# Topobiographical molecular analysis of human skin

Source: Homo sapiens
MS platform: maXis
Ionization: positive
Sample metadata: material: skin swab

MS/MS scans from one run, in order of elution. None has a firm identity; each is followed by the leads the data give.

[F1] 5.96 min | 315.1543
{"mz_values": [313.214, 313.168, 297.172, 296.241, 295.232, 294.120, 279.225, 278.186, 263.164, 261.217, 255.239, 225.174, 178.093, 177.087, 175.010, 163.020, 155.110, 150.062, 149.058, 147.065, 123.040, 106.084, 105.068, 105.032, 104.968], "intensity_values": [25, 32, 34, 39, 34, 34, 38, 38, 34, 38, 38, 38, 30, 84, 59, 39, 34, 143, 1000, 38, 36, 32, 36, 467, 39], "annotation": ["", "", "", "", "", "", "", "", "", "", "", "", "", "C9H14NaO2+", "", "", "", "", "", "", "", "", "", "C7H5O+", ""]}
Annotation?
Tentative composition C17H24NaO4+.
Possible structures for C17H24O4 [M+Na]+ (probability): 2-octanoyloxyethyl benzoate, CCCCCCCC(=O)OCCOC(=O)c1ccccc1, p=19%; 2-(2-ethylhexanoyloxy)ethyl benzoate, CCCCC(CC)C(=O)OCCOC(=O)c1ccccc1, p=5%; something else, p=76%

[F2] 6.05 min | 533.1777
{"mz_values": [521.146, 504.140, 503.135, 400.113, 399.110, 381.098, 363.127, 362.125, 301.106, 163.073, 105.032], "intensity_values": [47, 54, 195, 23, 95, 86, 115, 1000, 22, 109, 187], "annotation": ["", "", "C28H23O9+ (loss of C2H6)", "", "C21H19O8+", "C21H17O7+", "", "", "", "C10H11O2+", "C7H5O+"]}
Annotation?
Tentative composition C30H29O9+. This ion alone may not settle the call.

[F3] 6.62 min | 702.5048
{"mz_values": [686.510, 685.506, 641.472, 607.423, 606.431, 605.422, 587.410, 503.305, 442.282, 441.261, 403.357, 397.241, 381.261, 365.134, 356.286, 353.214, 346.237, 344.168, 343.151, 315.285, 309.191, 271.258, 229.810, 221.134, 177.109, 164.077, 163.073, 133.083], "intensity_values": [412, 1000, 151, 115, 330, 803, 226, 294, 125, 125, 100, 125, 140, 857, 111, 201, 97, 151, 179, 212, 122, 219, 97, 337, 215, 154, 240, 244], "annotation": ["", "", "", "C32H64O8P+ (loss of C6H9N)", "", "", "C32H60O7P+", "C26H48O7P+", "", "C20H42O8P+", "C27H47O2+", "", "C22H37O5+", "", "", "", "C21H32NO3+", "", "", "C19H39O3+", "", "", "", "", "", "", "C10H11O2+", ""]}
Identity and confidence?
Tentative composition C38H73NO8P+. The call may need more than this one scan.

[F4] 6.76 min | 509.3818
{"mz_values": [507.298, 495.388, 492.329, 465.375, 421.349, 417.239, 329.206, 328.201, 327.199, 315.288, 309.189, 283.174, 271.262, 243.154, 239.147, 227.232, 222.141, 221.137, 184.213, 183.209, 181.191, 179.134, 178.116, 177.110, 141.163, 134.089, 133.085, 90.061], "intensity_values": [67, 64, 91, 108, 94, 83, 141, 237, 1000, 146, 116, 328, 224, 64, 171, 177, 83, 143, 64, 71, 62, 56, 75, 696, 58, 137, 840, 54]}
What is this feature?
Tentative composition C30H53O6+. This scan alone may not settle the call.

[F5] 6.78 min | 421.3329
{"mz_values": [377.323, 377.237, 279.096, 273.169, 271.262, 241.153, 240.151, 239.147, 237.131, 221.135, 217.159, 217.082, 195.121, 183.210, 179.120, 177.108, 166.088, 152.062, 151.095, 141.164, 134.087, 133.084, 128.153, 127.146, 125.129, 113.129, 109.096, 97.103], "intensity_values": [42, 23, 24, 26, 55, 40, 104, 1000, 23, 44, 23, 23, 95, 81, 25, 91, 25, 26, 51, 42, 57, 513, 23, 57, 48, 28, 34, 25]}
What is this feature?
Tentative composition C26H45O4+. This scan alone may not settle the call. Some main peaks are unassigned, so the spectrum may be mixed.

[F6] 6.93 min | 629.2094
{"mz_values": [511.099, 501.249, 428.369, 409.117, 389.247, 381.733, 337.097, 325.191, 310.167, 295.195, 292.771, 289.143, 278.203, 271.220, 261.114, 255.220, 245.070, 224.983, 186.029, 176.104, 164.074, 163.074, 141.055, 127.010, 112.087, 110.103, 107.039, 105.032], "intensity_values": [269, 282, 269, 692, 282, 269, 295, 256, 256, 256, 282, 256, 295, 269, 295, 269, 269, 308, 346, 256, 513, 436, 256, 256, 269, 295, 321, 1000], "annotation": ["C20H24NaO14+", "", "", "C12H25O15+", "", "", "", "", "", "", "", "", "", "", "", "", "", "C3H6NaO10+", "", "", "", "", "C7H9O3+", "", "", "", "", ""]}
Annotation?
Tentative composition C26H38NaO16+. This ion alone may not settle the call.

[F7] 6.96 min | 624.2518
{"mz_values": [621.448, 620.434, 444.236, 437.293, 435.331, 435.082, 433.342, 428.181, 427.174, 379.162, 371.233, 369.132, 337.104, 247.166, 225.046, 221.114, 215.180, 211.087, 167.035, 164.077, 163.073, 161.099, 149.020, 111.117, 107.041, 106.034, 105.032, 101.085], "intensity_values": [61, 43, 31, 39, 34, 37, 37, 46, 127, 37, 33, 74, 131, 33, 31, 261, 33, 31, 33, 66, 1000, 37, 34, 37, 33, 86, 391, 36], "annotation": ["", "", "", "", "", "", "", "", "", "", "", "", "C20H17O5+", "", "", "C13H17O3+", "", "", "", "", "C10H11O2+", "", "", "", "", "", "C7H5O+", ""]}
Identity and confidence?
Tentative composition C26H42NO16+. This scan alone may not settle the call.

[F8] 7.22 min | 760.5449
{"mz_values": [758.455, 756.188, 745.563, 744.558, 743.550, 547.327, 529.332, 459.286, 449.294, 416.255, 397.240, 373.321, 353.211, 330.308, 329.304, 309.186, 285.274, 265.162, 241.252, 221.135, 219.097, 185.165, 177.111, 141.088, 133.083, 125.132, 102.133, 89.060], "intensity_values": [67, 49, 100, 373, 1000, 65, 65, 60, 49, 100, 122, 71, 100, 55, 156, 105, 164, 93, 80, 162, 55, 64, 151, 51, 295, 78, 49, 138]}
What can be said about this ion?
Tentative composition C37H78NO14+.

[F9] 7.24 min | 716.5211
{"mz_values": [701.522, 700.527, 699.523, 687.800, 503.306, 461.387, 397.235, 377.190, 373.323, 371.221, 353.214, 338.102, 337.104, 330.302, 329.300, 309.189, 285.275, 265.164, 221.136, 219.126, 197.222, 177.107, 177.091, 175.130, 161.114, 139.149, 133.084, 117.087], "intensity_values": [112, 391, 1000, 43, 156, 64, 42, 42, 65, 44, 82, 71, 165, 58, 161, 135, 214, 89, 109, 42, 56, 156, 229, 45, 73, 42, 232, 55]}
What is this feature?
Tentative composition C35H74NO13+.

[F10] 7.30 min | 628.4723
{"mz_values": [613.473, 612.474, 611.471, 567.456, 523.409, 505.402, 461.396, 417.262, 416.258, 415.254, 397.240, 369.146, 329.301, 327.194, 309.188, 286.285, 285.277, 265.161, 241.254, 221.135, 219.120, 197.221, 177.111, 135.098, 133.085, 124.078, 113.127, 97.099], "intensity_values": [143, 611, 1000, 64, 67, 55, 45, 54, 65, 146, 67, 49, 196, 49, 62, 107, 175, 121, 47, 70, 74, 96, 96, 67, 206, 45, 55, 54], "annotation": ["", "", "", "C33H63N2O3S+ (loss of CH3NO2)", "", "", "", "C22H41O5S+", "", "C22H39O5S+", "C22H37O4S+", "", "C20H41O3+", "", "C18H29O2S+", "C16H36N3O+", "C18H37O2+", "C16H25OS+", "", "", "", "", "", "", "", "", "", "C7H13+"]}
Which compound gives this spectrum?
Tentative composition C34H66N3O5S+.
Possible structures for C34H65N3O5S [M+H]+ (probability): Squalamine, CC(C)C(CCC(C)C1CCC2C3C(O)CC4CC(NCCCNCCCCN)CCC4(C)C3CCC12C)OS(=O)(=O)O, p=36%; something else, p=64%

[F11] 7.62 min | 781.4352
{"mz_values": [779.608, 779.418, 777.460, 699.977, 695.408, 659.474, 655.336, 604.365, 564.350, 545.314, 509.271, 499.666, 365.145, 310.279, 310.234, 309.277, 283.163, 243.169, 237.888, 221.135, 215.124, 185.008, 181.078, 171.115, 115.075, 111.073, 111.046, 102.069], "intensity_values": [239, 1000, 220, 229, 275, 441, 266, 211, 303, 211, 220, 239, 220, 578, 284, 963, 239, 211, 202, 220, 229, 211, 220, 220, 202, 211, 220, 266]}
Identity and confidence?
Tentative composition C39H66NaO14+. This ion alone may not settle the call.

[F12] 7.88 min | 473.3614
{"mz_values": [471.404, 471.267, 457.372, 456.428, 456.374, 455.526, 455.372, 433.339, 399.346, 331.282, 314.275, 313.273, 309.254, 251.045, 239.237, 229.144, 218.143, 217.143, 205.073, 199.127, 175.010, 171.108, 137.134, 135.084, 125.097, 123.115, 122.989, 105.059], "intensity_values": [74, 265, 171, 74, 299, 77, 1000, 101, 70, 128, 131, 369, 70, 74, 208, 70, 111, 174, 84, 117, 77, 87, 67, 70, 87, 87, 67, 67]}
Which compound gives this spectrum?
Tentative composition C30H49O4+. This scan alone may not settle the call. Some main peaks are unassigned, so the spectrum may be mixed.

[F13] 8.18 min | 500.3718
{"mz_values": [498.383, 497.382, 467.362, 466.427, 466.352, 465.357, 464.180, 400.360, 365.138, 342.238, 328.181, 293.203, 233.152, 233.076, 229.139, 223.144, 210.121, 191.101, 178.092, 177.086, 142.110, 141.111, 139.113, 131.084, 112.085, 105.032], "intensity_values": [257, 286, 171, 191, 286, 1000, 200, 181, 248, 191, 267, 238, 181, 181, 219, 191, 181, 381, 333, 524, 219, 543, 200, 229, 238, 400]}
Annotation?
Tentative composition C26H55KNO5+. This ion alone may not settle the call.

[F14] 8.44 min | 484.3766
{"mz_values": [481.258, 441.371, 371.195, 337.104, 233.016, 232.039, 231.038, 215.180, 212.135, 211.130, 195.024, 194.124, 193.118, 189.127, 186.042, 175.110, 157.102, 151.108, 149.090, 143.066, 141.109, 133.099, 129.050, 119.084, 113.061, 105.071, 99.043, 91.053], "intensity_values": [104, 59, 59, 89, 65, 68, 74, 92, 65, 1000, 56, 136, 547, 62, 71, 254, 65, 136, 121, 74, 166, 169, 115, 68, 118, 68, 127, 71], "annotation": ["", "C28H50NaO2+ (loss of HNCO)", "", "", "", "", "", "C16H23+", "", "", "", "", "C10H18NaO2+", "C13H17O+", "", "", "C12H13+", "C8H16NaO+", "", "C5H12NaO3+", "", "", "C4H10NaO3+", "", "", "", "", ""]}
What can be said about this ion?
Tentative composition C29H51NNaO3+. This ion alone may not settle the call.

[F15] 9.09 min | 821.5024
{"mz_values": [819.590, 819.404, 818.586, 818.396, 817.585, 817.401, 763.510, 696.392, 695.391, 605.264, 554.874, 550.341, 549.333, 521.216, 505.353, 495.291, 478.288, 474.946, 366.134, 365.135, 356.267, 328.254, 297.275, 282.193, 197.073, 129.056, 111.040, 103.070], "intensity_values": [275, 382, 333, 402, 255, 402, 275, 716, 824, 235, 225, 451, 510, 245, 304, 569, 225, 255, 569, 1000, 333, 490, 343, 225, 235, 225, 235, 255], "annotation": ["", "", "", "", "", "", "", "", "", "", "", "", "", "", "C30H49O6+", "", "", "", "", "", "", "", "C19H37O2+", "", "", "", "C4H8NaO2+", ""]}
Annotation?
Likely formula C43H74O13 ([M+Na]+, ion C43H74NaO13+). This ion alone may not settle the call.
